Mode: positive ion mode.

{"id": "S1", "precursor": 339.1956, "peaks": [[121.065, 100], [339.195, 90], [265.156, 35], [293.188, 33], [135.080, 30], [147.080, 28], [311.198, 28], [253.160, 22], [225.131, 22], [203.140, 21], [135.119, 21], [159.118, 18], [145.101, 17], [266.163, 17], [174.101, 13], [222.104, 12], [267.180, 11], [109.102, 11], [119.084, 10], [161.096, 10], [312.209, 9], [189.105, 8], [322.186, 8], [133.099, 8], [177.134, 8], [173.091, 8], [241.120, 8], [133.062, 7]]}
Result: The ion is C22H27O3+. This scan alone may not settle the call. It comes off at 252 s.
Ranked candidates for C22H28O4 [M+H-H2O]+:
CC(C(=O)O)C1CCC2C3CCC4=CC(=O)C=CC4(C)C3C(=O)CC12C: 0.10
CC1CC2C3CCC4=CC(=O)C=CC4(C)C3CCC2(C)C1C(=O)C(=O)O: 0.08
CC12C=CC(=O)C=C1CCC1C2C(O)CC2(C)C(=CCC(=O)O)CCC12: 0.07
CC1CC2C3CCC4=CC(=O)C=CC4(C)C3C(O)CC2(C)C1C(=O)C=O: 0.06
CC(C(=O)O)C1CCC2C3CCC4=CC(=O)C=CC4(C)C3CC(=O)C12C (in silico): 0.03
something else: 0.66
Assigned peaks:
339.195 = C22H27O3+ (precursor)
311.198 = C21H27O2+
293.188 = C21H25O+
222.104 = C16H14O+•
161.096 = C11H13O+
147.080 = C10H11O+
145.101 = C11H13+
135.080 = C9H11O+
121.065 = C8H9O+
109.102 = C8H13+

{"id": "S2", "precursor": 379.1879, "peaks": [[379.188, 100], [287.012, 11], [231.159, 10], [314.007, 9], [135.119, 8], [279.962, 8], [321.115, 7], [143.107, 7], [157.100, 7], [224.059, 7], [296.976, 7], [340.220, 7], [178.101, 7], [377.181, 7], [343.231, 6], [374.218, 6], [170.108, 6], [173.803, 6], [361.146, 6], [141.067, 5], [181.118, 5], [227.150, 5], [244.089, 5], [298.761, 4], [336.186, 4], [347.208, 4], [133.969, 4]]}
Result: Tentative composition C22H28NaO4+. It comes off at 253 s.

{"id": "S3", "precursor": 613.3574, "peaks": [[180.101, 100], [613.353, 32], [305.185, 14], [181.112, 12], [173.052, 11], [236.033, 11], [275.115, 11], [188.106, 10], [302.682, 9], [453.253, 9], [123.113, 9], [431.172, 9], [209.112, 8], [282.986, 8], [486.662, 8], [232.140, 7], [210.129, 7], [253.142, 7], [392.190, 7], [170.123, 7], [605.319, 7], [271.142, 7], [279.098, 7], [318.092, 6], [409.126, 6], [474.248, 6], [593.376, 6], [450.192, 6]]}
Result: Tentative composition C33H49N4O7+. This scan alone may not settle the call. It comes off at 254 s.
Assigned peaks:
613.353 = C33H49N4O7+ (precursor)
474.248 = C26H36NO7+
453.253 = C30H33N2O2+
318.092 = C23H12NO+
305.185 = C17H25N2O3+
279.098 = C13H15N2O5+
275.115 = C15H17NO4+•
271.142 = C16H19N2O2+
253.142 = C14H21O4+
210.129 = C15H16N+
209.112 = C7H17N2O5+
188.106 = C12H14NO+
180.101 = C10H14NO2+

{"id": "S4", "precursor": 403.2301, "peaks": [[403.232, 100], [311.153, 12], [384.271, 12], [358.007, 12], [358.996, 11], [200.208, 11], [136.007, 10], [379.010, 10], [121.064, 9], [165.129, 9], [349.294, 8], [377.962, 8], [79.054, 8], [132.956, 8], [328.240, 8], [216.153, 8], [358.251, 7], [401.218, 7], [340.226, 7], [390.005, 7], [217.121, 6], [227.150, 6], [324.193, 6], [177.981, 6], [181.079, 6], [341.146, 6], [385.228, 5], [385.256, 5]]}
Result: Tentative composition C24H35O3S+. This scan alone may not settle the call. It comes off at 254 s.

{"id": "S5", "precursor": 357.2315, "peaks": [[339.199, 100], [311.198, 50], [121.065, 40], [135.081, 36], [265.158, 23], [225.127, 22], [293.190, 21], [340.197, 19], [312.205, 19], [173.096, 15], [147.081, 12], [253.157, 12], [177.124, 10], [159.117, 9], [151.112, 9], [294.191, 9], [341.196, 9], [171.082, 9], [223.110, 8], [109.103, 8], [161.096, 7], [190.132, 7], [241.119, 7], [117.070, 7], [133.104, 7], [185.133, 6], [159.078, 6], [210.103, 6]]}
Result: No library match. No confident formula. Small ions: 159.117 C12H15+, 151.112 C10H15O+, 135.081 C9H11O+, 117.070 C9H9+. It comes off at 255 s.

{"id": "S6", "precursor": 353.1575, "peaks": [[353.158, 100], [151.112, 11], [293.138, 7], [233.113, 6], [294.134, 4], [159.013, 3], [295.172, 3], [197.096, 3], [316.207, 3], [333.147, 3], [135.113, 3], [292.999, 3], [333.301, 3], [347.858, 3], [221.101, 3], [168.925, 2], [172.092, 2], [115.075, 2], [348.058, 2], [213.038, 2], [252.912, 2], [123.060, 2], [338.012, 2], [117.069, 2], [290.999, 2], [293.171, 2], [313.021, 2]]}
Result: Tentative composition C16H26NaO7+. It comes off at 258 s.

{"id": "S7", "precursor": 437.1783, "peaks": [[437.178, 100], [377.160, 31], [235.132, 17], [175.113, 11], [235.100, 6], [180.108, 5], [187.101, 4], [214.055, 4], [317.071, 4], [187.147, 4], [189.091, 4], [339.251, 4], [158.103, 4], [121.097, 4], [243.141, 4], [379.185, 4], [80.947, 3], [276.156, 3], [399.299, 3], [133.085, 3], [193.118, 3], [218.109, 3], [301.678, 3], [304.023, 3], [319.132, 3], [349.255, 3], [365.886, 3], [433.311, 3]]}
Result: The ion is C20H30NaO9+. This scan alone may not settle the call. It comes off at 259 s.

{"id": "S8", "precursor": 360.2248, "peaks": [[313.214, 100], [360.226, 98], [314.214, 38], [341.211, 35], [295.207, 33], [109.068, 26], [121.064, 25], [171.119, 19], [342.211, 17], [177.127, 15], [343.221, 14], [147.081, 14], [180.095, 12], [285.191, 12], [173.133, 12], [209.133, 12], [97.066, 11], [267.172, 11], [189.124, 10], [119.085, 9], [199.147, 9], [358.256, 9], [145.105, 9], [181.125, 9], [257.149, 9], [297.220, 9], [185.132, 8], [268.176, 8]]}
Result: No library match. No confident formula. Neutral losses: C2H5NO2 to 285.191. Small ions: 173.133 C13H17+, 119.085 C9H11+, 97.066 C6H9O+. It comes off at 260 s.

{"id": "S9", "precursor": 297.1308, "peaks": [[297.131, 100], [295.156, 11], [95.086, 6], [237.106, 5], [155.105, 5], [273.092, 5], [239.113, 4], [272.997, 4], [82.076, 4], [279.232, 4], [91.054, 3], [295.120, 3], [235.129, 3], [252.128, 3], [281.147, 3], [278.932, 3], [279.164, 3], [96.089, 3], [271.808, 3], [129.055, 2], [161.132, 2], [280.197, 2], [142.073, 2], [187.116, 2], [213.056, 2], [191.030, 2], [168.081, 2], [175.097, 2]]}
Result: The ion is C13H22NaO6+. This scan alone may not settle the call. It comes off at 262 s.

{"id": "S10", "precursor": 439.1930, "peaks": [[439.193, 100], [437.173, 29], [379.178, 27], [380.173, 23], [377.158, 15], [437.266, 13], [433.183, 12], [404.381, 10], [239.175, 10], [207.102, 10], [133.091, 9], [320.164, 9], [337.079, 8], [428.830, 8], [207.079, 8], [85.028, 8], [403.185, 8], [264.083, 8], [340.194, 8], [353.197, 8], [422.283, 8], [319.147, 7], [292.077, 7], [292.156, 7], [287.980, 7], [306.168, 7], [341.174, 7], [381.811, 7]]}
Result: Tentative composition C20H32NaO9+. It comes off at 263 s.

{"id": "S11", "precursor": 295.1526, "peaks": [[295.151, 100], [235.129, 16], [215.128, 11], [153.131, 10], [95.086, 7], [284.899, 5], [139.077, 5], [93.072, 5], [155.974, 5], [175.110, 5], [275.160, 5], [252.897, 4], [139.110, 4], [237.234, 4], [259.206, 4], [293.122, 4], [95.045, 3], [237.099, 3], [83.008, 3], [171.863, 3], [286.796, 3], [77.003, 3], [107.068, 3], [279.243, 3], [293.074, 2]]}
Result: Tentative composition C14H24NaO5+. This scan alone may not settle the call. It comes off at 264 s.

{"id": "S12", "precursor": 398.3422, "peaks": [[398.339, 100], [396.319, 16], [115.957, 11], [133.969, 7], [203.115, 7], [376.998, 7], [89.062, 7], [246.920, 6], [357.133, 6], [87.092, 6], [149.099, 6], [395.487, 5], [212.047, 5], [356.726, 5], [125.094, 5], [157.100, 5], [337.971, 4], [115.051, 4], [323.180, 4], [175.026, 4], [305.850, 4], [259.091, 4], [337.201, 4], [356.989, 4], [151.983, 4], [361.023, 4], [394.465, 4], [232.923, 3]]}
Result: Tentative composition C27H44NO+. This scan alone may not settle the call. It comes off at 265 s.

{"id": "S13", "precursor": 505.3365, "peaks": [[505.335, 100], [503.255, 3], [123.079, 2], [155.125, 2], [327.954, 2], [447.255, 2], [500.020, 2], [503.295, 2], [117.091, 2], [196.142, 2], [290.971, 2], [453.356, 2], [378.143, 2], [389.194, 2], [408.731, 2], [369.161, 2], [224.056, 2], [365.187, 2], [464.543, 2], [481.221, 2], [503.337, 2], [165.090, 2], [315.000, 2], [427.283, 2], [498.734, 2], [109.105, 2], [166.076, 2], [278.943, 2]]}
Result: Tentative composition C26H49O9+. This scan alone may not settle the call. It comes off at 267 s.

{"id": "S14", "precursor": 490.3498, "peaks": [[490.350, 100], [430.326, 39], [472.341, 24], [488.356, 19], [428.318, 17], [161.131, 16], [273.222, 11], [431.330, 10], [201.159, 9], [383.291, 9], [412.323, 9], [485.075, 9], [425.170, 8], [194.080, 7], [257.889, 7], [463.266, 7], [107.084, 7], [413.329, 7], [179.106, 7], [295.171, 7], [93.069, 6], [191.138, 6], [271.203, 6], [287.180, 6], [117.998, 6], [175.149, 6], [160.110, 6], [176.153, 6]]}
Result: Tentative composition C27H49NNaO5+. It comes off at 268 s.

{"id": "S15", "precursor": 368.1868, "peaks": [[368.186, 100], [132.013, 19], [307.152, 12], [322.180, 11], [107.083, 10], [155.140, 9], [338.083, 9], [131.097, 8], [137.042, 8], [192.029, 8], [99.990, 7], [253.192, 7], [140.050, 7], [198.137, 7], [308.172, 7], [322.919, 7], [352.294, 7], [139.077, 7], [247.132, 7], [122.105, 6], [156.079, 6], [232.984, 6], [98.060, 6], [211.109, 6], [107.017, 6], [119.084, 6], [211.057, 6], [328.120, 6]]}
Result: Tentative composition C19H30NO4S+. This scan alone may not settle the call. It comes off at 269 s.

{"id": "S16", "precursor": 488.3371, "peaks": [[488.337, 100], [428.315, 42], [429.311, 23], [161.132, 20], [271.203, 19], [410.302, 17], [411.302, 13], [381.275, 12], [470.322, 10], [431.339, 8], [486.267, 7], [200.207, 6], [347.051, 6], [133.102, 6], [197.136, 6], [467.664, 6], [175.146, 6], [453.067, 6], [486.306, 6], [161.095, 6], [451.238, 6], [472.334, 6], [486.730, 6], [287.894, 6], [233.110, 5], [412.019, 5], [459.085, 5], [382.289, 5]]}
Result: Tentative composition C29H46NO5+. It comes off at 271 s.

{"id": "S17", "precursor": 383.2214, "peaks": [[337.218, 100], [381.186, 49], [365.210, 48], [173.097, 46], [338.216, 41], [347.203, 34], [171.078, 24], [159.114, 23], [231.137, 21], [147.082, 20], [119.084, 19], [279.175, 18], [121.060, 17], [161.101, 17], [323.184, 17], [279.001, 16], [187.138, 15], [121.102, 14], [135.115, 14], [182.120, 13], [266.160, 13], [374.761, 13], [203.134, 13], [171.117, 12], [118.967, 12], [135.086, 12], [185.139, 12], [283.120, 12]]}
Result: The ion is C24H31O4+. This scan alone may not settle the call. Some main peaks are unassigned, so the spectrum may be mixed. It comes off at 276 s.

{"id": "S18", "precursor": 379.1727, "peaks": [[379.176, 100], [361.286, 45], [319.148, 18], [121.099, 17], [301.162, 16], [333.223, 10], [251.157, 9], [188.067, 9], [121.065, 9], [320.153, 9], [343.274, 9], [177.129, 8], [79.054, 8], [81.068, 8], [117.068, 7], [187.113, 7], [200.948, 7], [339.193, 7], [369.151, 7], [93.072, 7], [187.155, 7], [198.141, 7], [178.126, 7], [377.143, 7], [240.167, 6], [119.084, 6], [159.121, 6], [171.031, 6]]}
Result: The ion is C20H27O7+. This scan alone may not settle the call. It comes off at 278 s.

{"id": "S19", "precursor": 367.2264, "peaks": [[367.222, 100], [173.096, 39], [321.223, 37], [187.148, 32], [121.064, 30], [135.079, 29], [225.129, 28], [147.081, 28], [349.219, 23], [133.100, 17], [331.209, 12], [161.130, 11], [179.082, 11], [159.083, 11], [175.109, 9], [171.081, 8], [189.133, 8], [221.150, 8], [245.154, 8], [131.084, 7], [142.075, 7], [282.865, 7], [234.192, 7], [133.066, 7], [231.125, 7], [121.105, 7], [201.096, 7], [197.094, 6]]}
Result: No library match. No confident formula. Small ions: 133.100 C10H13+. It comes off at 279 s.

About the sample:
Organism: Homo sapiens
Instrument: maXis
Study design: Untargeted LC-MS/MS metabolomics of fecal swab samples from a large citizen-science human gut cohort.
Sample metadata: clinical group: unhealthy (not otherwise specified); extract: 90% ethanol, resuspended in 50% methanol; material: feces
Title: AmericanGut3K dataset
